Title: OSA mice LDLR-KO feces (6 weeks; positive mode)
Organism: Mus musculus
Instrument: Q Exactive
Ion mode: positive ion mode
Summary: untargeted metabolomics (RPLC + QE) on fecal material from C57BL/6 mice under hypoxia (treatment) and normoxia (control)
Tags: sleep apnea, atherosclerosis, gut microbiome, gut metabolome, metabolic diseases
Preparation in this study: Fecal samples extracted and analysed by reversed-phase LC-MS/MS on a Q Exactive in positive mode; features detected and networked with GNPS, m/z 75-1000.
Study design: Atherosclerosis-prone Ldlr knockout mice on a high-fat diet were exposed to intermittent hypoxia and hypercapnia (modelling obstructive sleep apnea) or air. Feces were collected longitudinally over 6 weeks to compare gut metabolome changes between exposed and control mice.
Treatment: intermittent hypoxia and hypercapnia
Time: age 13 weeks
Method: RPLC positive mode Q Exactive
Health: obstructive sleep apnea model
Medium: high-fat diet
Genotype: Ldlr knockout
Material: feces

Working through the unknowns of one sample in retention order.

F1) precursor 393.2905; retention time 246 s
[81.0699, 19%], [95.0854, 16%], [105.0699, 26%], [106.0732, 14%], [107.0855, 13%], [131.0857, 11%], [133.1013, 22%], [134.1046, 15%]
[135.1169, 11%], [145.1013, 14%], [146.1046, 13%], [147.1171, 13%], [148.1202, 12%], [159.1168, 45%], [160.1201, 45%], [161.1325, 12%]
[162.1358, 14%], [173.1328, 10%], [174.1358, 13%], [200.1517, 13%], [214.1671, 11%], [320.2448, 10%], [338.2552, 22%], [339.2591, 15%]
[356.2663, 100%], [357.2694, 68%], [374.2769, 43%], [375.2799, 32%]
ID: Precursor loses H2O to 375.2799, 2 H2O to 357.2694, 3 H2O to 339.2591. Low-mass fragments fit 173.1328 C13H17+, 161.1325 C12H17+, 159.1168 C12H15+, 147.1171 C11H15+, 145.1013 C11H13+, 135.1169 C10H15+, 133.1013 C10H13+, 131.0857 C10H11+, 107.0855 C8H11+, 105.0699 C8H9+, 95.0854 C7H11+, 81.0699 C6H9+.

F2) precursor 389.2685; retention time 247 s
[81.0699, 23%] <C6H9+>, [93.0698, 9%] <C7H9+>, [95.0854, 18%] <C7H11+>, [105.0698, 32%] <C8H9+>, [107.0854, 16%] <C8H11+>, [109.1011, 11%] <C8H13+>, [119.0855, 11%] <C9H11+>, [121.1011, 14%] <C9H13+>
[131.0855, 15%] <C10H11+>, [133.1012, 29%] <C10H13+>, [135.1168, 16%] <C10H15+>, [145.1011, 24%] <C11H13+>, [147.1167, 21%] <C11H15+>, [149.1323, 9%] <C11H17+>, [157.1010, 7%] <C12H13+>, [159.1166, 74%] <C12H15+>
[161.1322, 22%] <C12H17+>, [173.1323, 19%] <C13H17+>, [175.1479, 8%] <C13H19+>, [177.1272, 7%] <C12H17O+>, [185.1324, 10%] <C14H17+>, [187.1480, 7%] <C14H19+>, [199.1481, 17%] <C15H19+>, [213.1636, 14%] <C16H21+>
[319.2411, 10%], [337.2515, 24%], [355.2625, 100%], [373.2731, 43%]
ID: Ion formula C24H37O4+; adduct and structure open. Class: Steroids and steroid derivatives. Confidence 0.99.

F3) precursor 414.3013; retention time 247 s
[81.0700, 24%] <C6H9+>, [93.0698, 15%] <C7H9+>, [95.0854, 24%] <C7H11+>, [105.0699, 21%] <C8H9+>, [107.0855, 24%] <C8H11+>, [109.1012, 17%] <C8H13+>, [119.0857, 18%] <C9H11+>, [121.1013, 19%] <C9H13+>
[131.0872, 14%], [133.1013, 22%] <C10H13+>, [135.1170, 22%] <C10H15+>, [145.1014, 30%] <C11H13+>, [147.1169, 32%] <C11H15+>, [149.1327, 18%] <C11H17+>, [159.1168, 61%] <C12H15+>, [161.1324, 30%] <C12H17+>
[173.1351, 17%], [175.1482, 12%] <C13H19+>, [199.1515, 13%], [206.0816, 14%] <C11H12NO3+>, [213.1640, 14%] <C16H21+>, [230.1246, 18%], [290.1010, 36%], [292.1170, 29%]
[337.2520, 22%] <C24H33O+ (C2H7NO2 lost)>, [355.2630, 100%] <C24H35O2+ (C2H5NO lost)>, [356.2660, 30%], [373.2732, 17%] <C24H37O3+ (C2H3N lost)>
ID: Tentatively Glycoursodeoxycholic acid, CC(CCC(=O)NCC(=O)O)C1CCC2C3C(O)CC4CC(O)CCC4(C)C3CCC12C or a related isomer (C26H43NO5, [M+H-2H2O]+). Class: Steroids and steroid derivatives. Confidence 0.68.
Possible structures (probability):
0.20 Glycoursodeoxycholic acid, CC(CCC(=O)NCC(=O)O)C1CCC2C3C(O)CC4CC(O)CCC4(C)C3CCC12C as [M+H-2H2O]+
0.08 Glycohyodeoxycholic acid, CC(CCC(=O)NCC(=O)O)C1CCC2C3CC(O)C4CC(O)CCC4(C)C3CCC12C as [M+H-2H2O]+
0.07 CC(CCC(=O)O)C1CCC2C3C(O)CC4CC(OC(=O)CN)CCC4(C)C3CCC12C as [M+H-2H2O]+
0.04 CC(CCC(=O)NCC(=O)O)C1CCC2C3CC=C4CC(O)CCC4(C)C3CCC12C as [M+H-H2O]+
0.61 something else

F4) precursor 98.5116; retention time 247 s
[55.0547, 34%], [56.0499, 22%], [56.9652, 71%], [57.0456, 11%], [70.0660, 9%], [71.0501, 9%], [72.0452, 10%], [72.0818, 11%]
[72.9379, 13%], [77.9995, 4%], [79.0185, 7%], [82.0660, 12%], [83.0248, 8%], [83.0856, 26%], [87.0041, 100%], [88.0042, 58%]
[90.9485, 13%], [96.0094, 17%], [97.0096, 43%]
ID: Unassigned.

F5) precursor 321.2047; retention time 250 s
[69.0707, 13%] <C5H9+>, [71.0493, 15%] <C4H7O+>, [81.0700, 21%] <C6H9+>, [93.0710, 14%] <C7H9+>, [95.0865, 17%] <C7H11+>, [99.0804, 58%] <C6H11O+>, [107.0856, 35%] <C8H11+>, [109.1024, 14%] <C8H13+>
[119.0870, 13%], [127.0755, 100%] <C7H11O2+>, [133.1028, 14%], [145.1015, 28%] <C11H13+>, [147.1190, 27%], [149.0981, 20%], [149.1324, 25%] <C11H17+>, [159.1169, 21%] <C12H15+>
[161.1326, 23%] <C12H17+>, [171.1168, 36%] <C13H15+>, [173.1353, 17%], [177.1277, 38%] <C12H17O+>, [187.1511, 23%], [189.1277, 32%] <C13H17O+>, [229.1946, 22%] <C17H25+ (C2H4O4 lost)>, [257.1896, 87%] <C18H25O+ (CH2O2 + H2O lost)>
[258.1930, 27%], [275.1998, 47%] <C18H27O2+ (CH2O2 lost)>, [303.1955, 24%] <C19H27O3+ (H2O lost)>, [321.2057, 99%] <C19H29O4+ precursor>
ID: Likely formula C19H28O4 ([M+H]+, ion C19H29O4+). Confidence 0.72.

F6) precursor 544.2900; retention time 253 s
[81.0701, 14%] <C6H9+>, [95.0857, 14%] <C7H11+>, [107.0869, 9%], [109.1012, 14%] <C8H13+>, [119.0869, 9%], [121.1028, 10%], [123.0818, 8%], [126.0234, 8%]
[131.0870, 9%], [143.0873, 11%], [145.1011, 18%] <C11H13+>, [147.1184, 9%], [159.1191, 9%] <C9H19S+>, [171.1193, 11%] <C10H19S+>, [209.1361, 11%] <C13H21S+>, [267.1742, 16%] <C19H23O+>
[269.1891, 14%] <C19H25O+>, [375.2736, 12%], [393.2791, 47%], [394.2841, 16%], [395.2918, 15%], [411.2896, 100%] <C24H43O3S+>, [412.2927, 34%], [413.3102, 13%] <C24H45O3S+>
[429.3003, 48%] <C24H45O4S+>, [430.3124, 10%], [464.3371, 56%] <C27H46NO5+ (SO3 lost)>, [465.3404, 19%]
ID: Best ion formula, uncertain: C27H46NO8S+. Confidence 0.53.

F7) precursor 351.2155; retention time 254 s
[81.0700, 50%] <C6H9+>, [95.0855, 48%] <C7H11+>, [107.0855, 34%] <C8H11+>, [109.1013, 31%] <C8H13+>, [119.0857, 34%] <C9H11+>, [121.1012, 49%] <C9H13+>, [133.1013, 36%] <C10H13+>, [145.1013, 38%] <C11H13+>
[147.1169, 42%] <C11H15+>, [151.1118, 38%] <C10H15O+>, [157.1011, 46%] <C12H13+>, [159.1167, 77%] <C12H15+>, [173.1326, 61%] <C13H17+>, [175.1483, 40%] <C13H19+>, [185.1324, 32%] <C14H17+>, [199.1484, 45%] <C15H19+>
[211.1481, 31%], [217.1585, 66%] <C15H21O+>, [221.1535, 43%] <C14H21O2+>, [241.1947, 32%] <C18H25+>, [263.1679, 31%], [269.1891, 37%] <C19H25O+ (CH6O4 lost)>, [281.2256, 46%], [287.1997, 88%] <C19H27O2+ (CH2O2 + H2O lost)>
[299.2357, 99%], [305.2102, 65%] <C19H29O3+ (CH2O2 lost)>, [317.2491, 100%], [335.2365, 66%]
ID: Likely formula C20H30O5 ([M+H]+, ion C20H31O5+). Confidence 0.89.

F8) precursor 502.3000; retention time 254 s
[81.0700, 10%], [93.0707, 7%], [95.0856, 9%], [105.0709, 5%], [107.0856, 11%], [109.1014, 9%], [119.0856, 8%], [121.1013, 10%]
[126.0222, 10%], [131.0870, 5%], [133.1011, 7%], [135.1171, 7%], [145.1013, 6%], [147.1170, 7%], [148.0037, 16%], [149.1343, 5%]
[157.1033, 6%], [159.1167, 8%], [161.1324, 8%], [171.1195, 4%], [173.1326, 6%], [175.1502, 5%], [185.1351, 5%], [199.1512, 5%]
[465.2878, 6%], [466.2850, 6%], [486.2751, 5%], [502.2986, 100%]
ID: Formula candidates: C29H44NO4S+ 0.19. Low-mass fragments fit 173.1326 C13H17+, 161.1324 C12H17+, 159.1167 C12H15+, 147.1170 C11H15+, 145.1013 C11H13+, 135.1171 C10H15+, 133.1011 C10H13+, 121.1013 C9H13+, 119.0856 C9H11+, 109.1014 C8H13+, 107.0856 C8H11+, 105.0709 C8H9+, 95.0856 C7H11+, 93.0707 C7H9+, 81.0700 C6H9+.

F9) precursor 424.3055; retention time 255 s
[81.0699, 12%] <C6H9+>, [95.0855, 12%] <C7H11+>, [105.0699, 9%] <C8H9+>, [107.0855, 11%] <C8H11+>, [121.1012, 11%] <C9H13+>, [133.1012, 12%] <C10H13+>, [135.1169, 12%] <C10H15+>, [145.1012, 14%] <C11H13+>
[147.1168, 16%] <C11H15+>, [159.1168, 28%] <C12H15+>, [161.1322, 13%] <C12H17+>, [173.1325, 10%] <C13H17+>, [189.1276, 10%] <C13H17O+>, [195.1380, 9%] <C12H19O2+>, [199.1485, 9%] <C15H19+>, [211.1479, 9%] <C16H19+>
[335.2362, 43%] <C24H31O+ (H11NO4 lost)>, [336.2392, 12%], [337.2517, 15%], [343.2628, 12%] <C23H35O2+ (CH7NO3 lost)>, [353.2472, 100%] <C24H33O2+ (H9NO3 lost)>, [354.2504, 30%], [355.2626, 73%], [371.2578, 83%] <C24H35O3+ (2 H2O + NH3 lost)>
[372.2611, 23%], [373.2731, 37%], [389.2685, 39%] <C24H37O4+ (H2O + NH3 lost)>, [390.2719, 12%]
ID: Tentatively 3-alpha-7-beta-12-keto, CC(CCC(=O)O)C1CCC2C3C(O)CC4CC(O)CCC4(C)C3CC(=O)C12C or a related isomer (C24H38O5, [M+NH4]+). Class: Steroids and steroid derivatives. Confidence 0.65.
Possible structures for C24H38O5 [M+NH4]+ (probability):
0.16 3-alpha-7-beta-12-keto, CC(CCC(=O)O)C1CCC2C3C(O)CC4CC(O)CCC4(C)C3CC(=O)C12C
0.08 CC(CCC(=O)O)C1CCC2C3C(O)C(=O)C4CC(O)CCC4(C)C3CCC12C
0.06 CC(CCC(=O)O)C1CCC2C3CCC4CC(O)CCC4(C)C3CC(=O)OC12C
0.04 CC(CCC(=O)O)C1CCC2C3C(O)CC4CC(O)CCC4(C)C3C(=O)CC12C
0.04 3alpha,12beta-Dihydroxy-11-oxo-5beta-cholan-24-oic Acid, CC(CCC(=O)O)C1CCC2C3CCC4CC(O)CCC4(C)C3C(=O)C(O)C12C
0.62 something else

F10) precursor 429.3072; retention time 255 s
[81.0700, 43%] <C6H9+>, [93.0708, 31%] <C7H9+>, [95.0855, 65%] <C7H11+>, [105.0712, 28%], [107.0855, 47%] <C8H11+>, [109.1013, 36%] <C8H13+>, [119.0856, 43%] <C9H11+>, [121.1012, 39%] <C9H13+>
[133.0650, 58%] <C9H9O+>, [133.1014, 39%] <C10H13+>, [135.1187, 32%], [145.1013, 62%] <C11H13+>, [147.1189, 53%], [157.1032, 30%], [159.1167, 59%] <C12H15+>, [161.1324, 44%] <C12H17+>
[165.0910, 51%] <C10H13O2+>, [171.1193, 29%], [173.1353, 33%], [185.1330, 30%] <C14H17+>, [199.1515, 32%], [255.2144, 28%], [335.2366, 29%], [353.2476, 64%]
[393.2790, 44%], [411.2892, 100%], [412.2912, 29%], [413.3055, 56%]
ID: Best ion formula, uncertain: C21H41N4O5+. The call may need more than this one scan. Confidence 0.55.

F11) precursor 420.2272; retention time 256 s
[130.0653, 35%] <C9H8N+>, [166.0862, 56%] <C9H12NO2+>, [167.0897, 6%], [180.1019, 21%] <C10H14NO2+>, [291.1694, 11%] <C16H23N2O3+>, [295.1432, 100%] <C18H19N2O2+>, [296.1463, 22%], [303.1691, 5%] <C17H23N2O3+>
ID: Best ion formula, uncertain: C25H30N3O3+. Confidence 0.61.

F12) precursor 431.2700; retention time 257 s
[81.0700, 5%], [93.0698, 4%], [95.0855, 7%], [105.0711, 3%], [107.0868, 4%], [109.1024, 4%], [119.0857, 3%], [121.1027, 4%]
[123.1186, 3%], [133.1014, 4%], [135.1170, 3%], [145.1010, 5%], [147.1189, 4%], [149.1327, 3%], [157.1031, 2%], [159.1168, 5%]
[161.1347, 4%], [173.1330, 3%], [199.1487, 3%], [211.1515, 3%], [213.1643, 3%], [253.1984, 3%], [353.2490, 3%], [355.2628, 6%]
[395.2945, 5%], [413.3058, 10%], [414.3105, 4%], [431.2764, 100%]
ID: Precursor loses HCl to 395.2945. Low-mass fragments fit 173.1330 C13H17+, 159.1168 C12H15+, 149.1327 C11H17+, 145.1010 C11H13+, 135.1170 C10H15+, 133.1014 C10H13+, 119.0857 C9H11+, 109.1024 C8H13+, 107.0868 C8H11+, 105.0711 C8H9+, 95.0855 C7H11+, 93.0698 C7H9+, 81.0700 C6H9+.

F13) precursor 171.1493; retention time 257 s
[55.0551, 7%] <C4H7+>, [69.0707, 5%] <C5H9+>, [72.0446, 58%] <C3H6NO+ (C6H13N lost)>, [73.0485, 4%], [83.0856, 19%] <C6H11+ (C3H8N2O lost)>, [86.0972, 4%] <C5H12N+ (C4H7NO lost)>, [89.0709, 83%] <C3H9N2O+ (C6H10 lost)>, [122.0207, 10%]
[130.9682, 5%], [132.0053, 4%], [148.9770, 9%], [150.0143, 21%], [171.1491, 100%] <C9H19N2O+ precursor>
ID: Tentatively 3-Cyclohexyl-1,1-dimethylurea, CN(C)C(=O)NC1CCCCC1 (C9H18N2O, [M+H]+). Class: Organic carbonic acids and derivatives. Confidence 0.63.
Possible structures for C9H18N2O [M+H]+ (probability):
0.63 3-Cyclohexyl-1,1-dimethylurea, CN(C)C(=O)NC1CCCCC1
0.37 something else

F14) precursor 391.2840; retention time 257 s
[81.0699, 11%] <C6H9+>, [93.0698, 7%] <C7H9+>, [95.0854, 11%] <C7H11+>, [105.0698, 16%] <C8H9+>, [107.0854, 15%] <C8H11+>, [109.1011, 10%] <C8H13+>, [119.0855, 12%] <C9H11+>, [121.1011, 12%] <C9H13+>
[131.0856, 7%] <C10H11+>, [133.1012, 18%] <C10H13+>, [135.1168, 9%] <C10H15+>, [145.1011, 15%] <C11H13+>, [147.1167, 22%] <C11H15+>, [149.0232, 7%] <C8H5O3+>, [159.1166, 33%] <C12H15+>, [161.1322, 25%] <C12H17+>
[173.1324, 9%] <C13H17+>, [199.1481, 10%] <C15H19+>, [207.1378, 12%] <C13H19O2+>, [213.1637, 16%] <C16H21+>, [231.1739, 13%] <C16H23O+>, [247.1688, 8%] <C16H23O2+>, [319.2409, 7%] <C24H31+ (H8O4 lost)>, [337.2516, 16%] <C24H33O+ (3 H2O lost)>
[355.2626, 100%] <C24H35O2+ (2 H2O lost)>, [356.2660, 29%], [373.2731, 40%] <C24H37O3+ (H2O lost)>, [374.2766, 12%]
ID: [M+H-H2O]+ of C24H40O5; probably cholic acid, CC(CCC(=O)O)C1CCC2C3C(O)CC4CC(O)CCC4(C)C3CC(O)C12C or a near isomer. Class: Steroids and steroid derivatives. Confidence 0.74.
Possible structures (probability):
0.35 cholic acid, CC(CCC(=O)O)C1CCC2C3C(O)CC4CC(O)CCC4(C)C3CC(O)C12C as [M+H-H2O]+
0.04 CC(CCC(=O)O)C1CCC2C3CCC4CC(O)CCC4(C)C34OC4CC12C as [M+H]+
0.04 3beta-Hydroxy-11-oxo-5beta-cholan-24-oic Acid, CC(CCC(=O)O)C1CCC2C3CCC4CC(O)CCC4(C)C3C(=O)CC12C as [M+H]+
0.04 CC(CCC(=O)O)C1CCC2C3C(O)CC4CC(O)CCC4(C)C3C(O)CC12C as [M+H-H2O]+
0.04 3alpha,12alpha,15alpha-Trihydroxy-5beta-cholan-24-oic Acid, CC(CCC(=O)O)C1CC(O)C2C3CCC4CC(O)CCC4(C)C3CC(O)C12C as [M+H-H2O]+
0.49 something else

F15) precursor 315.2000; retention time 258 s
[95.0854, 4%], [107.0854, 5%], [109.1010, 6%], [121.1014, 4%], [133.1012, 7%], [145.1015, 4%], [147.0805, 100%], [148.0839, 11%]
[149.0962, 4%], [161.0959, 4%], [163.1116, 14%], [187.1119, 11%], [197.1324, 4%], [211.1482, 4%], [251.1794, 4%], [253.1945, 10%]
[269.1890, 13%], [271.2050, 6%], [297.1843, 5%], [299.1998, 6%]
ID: Low-mass fragments fit 109.1010 C8H13+.

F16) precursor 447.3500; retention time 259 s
[81.0700, 32%] <C6H9+>, [93.0707, 17%] <C7H9+>, [95.0854, 49%] <C7H11+>, [105.0710, 25%] <C8H9+>, [107.0856, 39%] <C8H11+>, [109.1012, 28%] <C8H13+>, [119.0855, 25%] <C9H11+>, [121.1028, 24%]
[131.0873, 18%], [133.0663, 21%], [133.1011, 31%] <C10H13+>, [135.1169, 23%] <C10H15+>, [145.1011, 29%] <C11H13+>, [147.1168, 30%] <C11H15+>, [149.1342, 21%], [159.1168, 41%] <C12H15+>
[161.1323, 38%] <C12H17+>, [173.1343, 17%], [353.2484, 23%], [355.2631, 100%], [356.2715, 16%] <C24H36O2+•>, [371.2657, 20%], [373.2739, 33%] <C24H37O3+ (C4H10O lost)>, [389.2740, 22%]
[410.2656, 19%], [428.2740, 21%], [429.2416, 24%], [445.2277, 35%]
ID: Best ion formula, uncertain: C28H47O4+. A better scan would help confirm this. Confidence 0.54.

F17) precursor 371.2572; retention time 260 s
[81.0698, 19%] <C6H9+>, [93.0697, 14%] <C7H9+>, [95.0853, 22%] <C7H11+>, [99.0438, 11%] <C5H7O2+>, [101.0595, 13%] <C5H9O2+>, [105.0697, 19%] <C8H9+>, [107.0853, 42%] <C8H11+>, [109.1010, 15%] <C8H13+>
[119.0853, 29%] <C9H11+>, [121.1010, 18%] <C9H13+>, [131.0853, 11%] <C10H11+>, [133.1010, 28%] <C10H13+>, [135.1166, 17%] <C10H15+>, [145.1009, 28%] <C11H13+>, [147.1165, 36%] <C11H15+>, [159.1164, 35%] <C12H15+>
[161.1320, 21%] <C12H17+>, [173.1321, 12%] <C13H17+>, [185.1322, 14%] <C14H17+>, [199.1478, 18%] <C15H19+>, [211.1477, 21%] <C16H19+>, [213.1633, 23%] <C16H21+>, [231.1736, 12%] <C16H23O+>, [245.1527, 13%] <C16H21O2+>
[247.1683, 29%] <C16H23O2+>, [261.1838, 18%] <C17H25O2+>, [337.2511, 10%], [355.2621, 100%]
ID: Ion formula C24H35O3+; adduct and structure open. Class: Steroids and steroid derivatives. Confidence 1.00.

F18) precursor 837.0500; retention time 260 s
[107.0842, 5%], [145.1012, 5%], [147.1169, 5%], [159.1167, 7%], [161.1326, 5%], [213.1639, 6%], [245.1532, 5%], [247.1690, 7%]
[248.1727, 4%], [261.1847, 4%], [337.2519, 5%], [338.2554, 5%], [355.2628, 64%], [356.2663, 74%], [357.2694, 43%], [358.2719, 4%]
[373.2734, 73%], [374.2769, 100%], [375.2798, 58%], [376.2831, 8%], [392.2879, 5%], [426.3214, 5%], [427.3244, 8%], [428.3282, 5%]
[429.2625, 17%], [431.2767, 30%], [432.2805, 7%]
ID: Low-mass fragments fit 159.1167 C12H15+, 147.1169 C11H15+.

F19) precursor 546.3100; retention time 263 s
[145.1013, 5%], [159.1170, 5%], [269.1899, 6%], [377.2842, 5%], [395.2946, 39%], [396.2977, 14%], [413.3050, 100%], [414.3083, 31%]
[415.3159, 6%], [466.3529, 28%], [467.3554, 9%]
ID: Ion formula C27H48NO8S+; adduct and structure open.
